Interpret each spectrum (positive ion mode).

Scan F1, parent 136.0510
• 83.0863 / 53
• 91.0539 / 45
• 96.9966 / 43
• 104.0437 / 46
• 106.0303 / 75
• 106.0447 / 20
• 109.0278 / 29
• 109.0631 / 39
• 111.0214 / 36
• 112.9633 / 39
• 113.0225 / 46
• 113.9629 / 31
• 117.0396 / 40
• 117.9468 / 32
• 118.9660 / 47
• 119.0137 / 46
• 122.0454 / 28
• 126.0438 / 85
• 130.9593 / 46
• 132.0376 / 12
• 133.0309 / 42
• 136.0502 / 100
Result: Low-mass fragments fit 91.0539 C7H7+. Often a marker: 91.0539 (benzyl or tropylium); isomers are possible. Formula: undetermined. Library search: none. RT = 93 s

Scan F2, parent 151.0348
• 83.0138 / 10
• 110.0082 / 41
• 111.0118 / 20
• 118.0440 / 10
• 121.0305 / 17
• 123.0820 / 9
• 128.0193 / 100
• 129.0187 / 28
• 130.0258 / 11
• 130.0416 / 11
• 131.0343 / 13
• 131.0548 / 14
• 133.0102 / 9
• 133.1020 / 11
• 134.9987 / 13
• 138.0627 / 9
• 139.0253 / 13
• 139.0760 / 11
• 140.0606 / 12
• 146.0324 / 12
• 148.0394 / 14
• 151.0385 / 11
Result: Low-mass fragments fit 83.0138 C4H3O2+. Formula: undetermined. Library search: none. RT = 117 s

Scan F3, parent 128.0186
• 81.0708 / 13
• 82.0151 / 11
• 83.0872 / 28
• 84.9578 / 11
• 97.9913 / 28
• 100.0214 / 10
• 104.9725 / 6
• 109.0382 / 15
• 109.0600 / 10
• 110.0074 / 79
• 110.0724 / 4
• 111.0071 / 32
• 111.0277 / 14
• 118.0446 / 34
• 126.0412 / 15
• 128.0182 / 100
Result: Precursor loses H2O to 110.0074. Formula: undetermined. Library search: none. RT = 94 s

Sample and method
Listed for the study as a whole: Homo sapiens, environmental samples
Instrument: maXis
Study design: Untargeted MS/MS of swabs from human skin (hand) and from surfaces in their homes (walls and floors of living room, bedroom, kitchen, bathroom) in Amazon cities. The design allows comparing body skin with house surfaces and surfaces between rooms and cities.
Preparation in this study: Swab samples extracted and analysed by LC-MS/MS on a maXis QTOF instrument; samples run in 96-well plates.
Material: house wall surface
Data set: Amazon skin and environmental samples
MassIVE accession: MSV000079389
